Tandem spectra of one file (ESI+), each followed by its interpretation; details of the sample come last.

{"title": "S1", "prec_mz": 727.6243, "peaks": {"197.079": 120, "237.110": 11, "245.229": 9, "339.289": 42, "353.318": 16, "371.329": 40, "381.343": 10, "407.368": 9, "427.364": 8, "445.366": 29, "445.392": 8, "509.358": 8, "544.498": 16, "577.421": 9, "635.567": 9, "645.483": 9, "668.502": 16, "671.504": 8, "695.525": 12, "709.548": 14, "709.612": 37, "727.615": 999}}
Tentative composition C47H83O5+. Elutes at 8.9 min.
Assigned peaks: 197.079: C10H13O4+; 237.110: C13H17O4+; 339.289: C21H39O3+; 353.318: C26H41+; 371.329: C26H43O+; 407.368: C30H47+; 445.366: C29H49O3+; 445.392: C26H53O5+; 709.612: C47H81O4+ loss of H2O; 727.615: C47H83O5+ precursor

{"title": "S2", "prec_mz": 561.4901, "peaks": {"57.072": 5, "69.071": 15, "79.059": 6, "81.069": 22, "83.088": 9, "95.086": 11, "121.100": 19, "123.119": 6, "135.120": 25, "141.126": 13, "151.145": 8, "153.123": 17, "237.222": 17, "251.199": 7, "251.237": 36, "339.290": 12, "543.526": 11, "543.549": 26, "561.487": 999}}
Tentative composition C36H65O4+. This scan alone may not settle the call. Confidence 0.71. Elutes at 9.1 min.
Assigned peaks: 81.069: C6H9+; 95.086: C7H11+; 121.100: C9H13+; 141.126: C9H17O+; 237.222: C16H29O+; 251.199: C16H27O2+; 251.237: C17H31O+; 339.290: C21H39O3+; 561.487: C36H65O4+ precursor

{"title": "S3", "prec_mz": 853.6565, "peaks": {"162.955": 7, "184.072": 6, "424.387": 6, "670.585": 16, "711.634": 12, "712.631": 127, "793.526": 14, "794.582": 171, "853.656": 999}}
Precursor loses C3H9N to 794.582, C2H8NO4P to 712.631. Elutes at 8.4 min.

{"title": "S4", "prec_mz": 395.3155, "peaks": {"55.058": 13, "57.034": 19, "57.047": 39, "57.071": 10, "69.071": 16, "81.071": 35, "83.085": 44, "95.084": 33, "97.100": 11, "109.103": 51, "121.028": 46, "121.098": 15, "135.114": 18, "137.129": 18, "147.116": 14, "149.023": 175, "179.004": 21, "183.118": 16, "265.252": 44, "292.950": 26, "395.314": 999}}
The ion is C24H43O4+. This scan alone may not settle the call. Elutes at 8.7 min.

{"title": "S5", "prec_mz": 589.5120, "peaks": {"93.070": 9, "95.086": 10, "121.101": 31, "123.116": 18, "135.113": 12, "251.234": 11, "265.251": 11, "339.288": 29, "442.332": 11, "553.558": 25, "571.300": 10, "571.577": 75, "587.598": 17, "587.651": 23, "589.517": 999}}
Low-mass fragments fit 123.116 C9H15+, 121.101 C9H13+, 95.086 C7H11+, 93.070 C7H9+. Elutes at 9.2 min.

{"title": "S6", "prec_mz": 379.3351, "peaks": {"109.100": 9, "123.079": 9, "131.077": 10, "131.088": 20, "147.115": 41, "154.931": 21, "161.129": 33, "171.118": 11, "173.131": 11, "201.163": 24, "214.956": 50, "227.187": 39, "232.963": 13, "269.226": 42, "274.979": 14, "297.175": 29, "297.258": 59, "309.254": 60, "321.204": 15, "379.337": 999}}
Tentative composition C28H43+. Another ion of the same compound would help confirm this. Elutes at 9.7 min.

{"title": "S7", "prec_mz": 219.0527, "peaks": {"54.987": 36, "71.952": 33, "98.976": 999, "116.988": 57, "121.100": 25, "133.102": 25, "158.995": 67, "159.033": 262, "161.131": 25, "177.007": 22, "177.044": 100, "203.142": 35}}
Likely metal adduct ion. Confidence 0.60. Elutes at 9.0 min.

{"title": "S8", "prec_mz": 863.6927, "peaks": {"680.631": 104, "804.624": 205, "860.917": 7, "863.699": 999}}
A weak lead: SM 44:2;O2, C49H97N2O6P, [M+Na]+. Confidence 0.68. Elutes at 8.1 min.
Assigned peaks: 804.624: C46H88NNaO6P+ loss of C3H9N; 863.699: C49H97N2NaO6P+ precursor

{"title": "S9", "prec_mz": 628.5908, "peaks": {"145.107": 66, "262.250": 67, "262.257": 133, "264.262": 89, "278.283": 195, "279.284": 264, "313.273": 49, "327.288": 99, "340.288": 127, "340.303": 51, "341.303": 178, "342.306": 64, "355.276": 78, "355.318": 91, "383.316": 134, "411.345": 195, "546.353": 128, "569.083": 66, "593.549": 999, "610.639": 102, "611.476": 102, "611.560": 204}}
Tentative composition C38H78NO5+. Elutes at 8.6 min.
Assigned peaks: 262.250: C18H32N+; 278.283: C19H36N+; 313.273: C19H37O3+; 327.288: C20H39O3+; 341.303: C21H41O3+; 355.318: C22H43O3+; 593.549: C38H73O4+ loss of H2O + NH3; 611.560: C38H75O5+ loss of NH3

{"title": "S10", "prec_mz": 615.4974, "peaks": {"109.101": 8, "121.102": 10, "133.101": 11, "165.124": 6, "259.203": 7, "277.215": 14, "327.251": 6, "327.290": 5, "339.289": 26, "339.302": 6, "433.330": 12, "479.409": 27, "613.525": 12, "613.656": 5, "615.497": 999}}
Tentative composition C39H67O5+. Elutes at 9.5 min.
Assigned peaks: 109.101: C8H13+; 121.102: C9H13+; 133.101: C10H13+; 259.203: C18H27O+; 277.215: C18H29O2+; 327.251: C19H35O4+; 327.290: C20H39O3+; 339.289: C21H39O3+; 339.302: C25H39+; 433.330: C27H45O4+; 479.409: C30H55O4+; 615.497: C39H67O5+ precursor

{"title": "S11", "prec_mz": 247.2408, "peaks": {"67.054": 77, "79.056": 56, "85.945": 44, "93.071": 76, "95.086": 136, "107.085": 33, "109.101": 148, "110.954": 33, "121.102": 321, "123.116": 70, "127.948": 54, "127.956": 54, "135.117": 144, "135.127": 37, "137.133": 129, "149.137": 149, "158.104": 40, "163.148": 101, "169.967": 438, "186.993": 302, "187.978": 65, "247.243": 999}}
The ion is C18H31+. Elutes at 8.0 min.

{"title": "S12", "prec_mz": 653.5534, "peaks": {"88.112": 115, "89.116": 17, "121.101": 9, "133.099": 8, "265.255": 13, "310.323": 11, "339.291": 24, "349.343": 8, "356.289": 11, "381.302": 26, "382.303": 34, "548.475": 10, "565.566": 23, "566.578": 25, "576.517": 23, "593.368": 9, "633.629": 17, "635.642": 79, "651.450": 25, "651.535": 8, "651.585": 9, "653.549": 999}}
Low-mass fragments fit 121.101 C9H13+, 88.112 C5H14N+. Elutes at 8.1 min.

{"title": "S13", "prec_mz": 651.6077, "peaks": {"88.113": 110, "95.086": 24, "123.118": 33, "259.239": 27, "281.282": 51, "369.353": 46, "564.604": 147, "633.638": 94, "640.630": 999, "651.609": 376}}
Tentative composition C45H79O2+. Some main peaks are unassigned, so the spectrum may be mixed. Elutes at 9.2 min.

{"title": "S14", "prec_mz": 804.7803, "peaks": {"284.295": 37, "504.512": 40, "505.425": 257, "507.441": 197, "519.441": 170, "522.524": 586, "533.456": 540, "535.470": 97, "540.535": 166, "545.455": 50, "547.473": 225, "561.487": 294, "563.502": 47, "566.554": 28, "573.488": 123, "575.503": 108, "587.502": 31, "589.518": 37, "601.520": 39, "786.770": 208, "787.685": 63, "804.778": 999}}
Tentative composition C52H102NO4+. Elutes at 9.7 min.

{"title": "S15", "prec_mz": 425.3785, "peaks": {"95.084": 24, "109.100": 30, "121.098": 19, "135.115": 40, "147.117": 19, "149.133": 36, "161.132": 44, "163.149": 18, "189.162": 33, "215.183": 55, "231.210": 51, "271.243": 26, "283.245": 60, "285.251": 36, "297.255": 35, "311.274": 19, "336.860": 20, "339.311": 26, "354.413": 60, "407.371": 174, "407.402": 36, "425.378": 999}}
The ion is C30H49O+. Elutes at 8.9 min.

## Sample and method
Species: Homo sapiens
Treatment: oleic acid
Method: QTOF positive mode
Strain: Huh7 Lok cell line
Time: 24 h
Dose: 200 uM
Material: cells
Genotype: GCKR P446L variant overexpression
Medium: delipidated serum DMEM
Dataset: Metabolomics Workbench ST000685 - GNPS - Lipidomics analysis for human liver cell lines
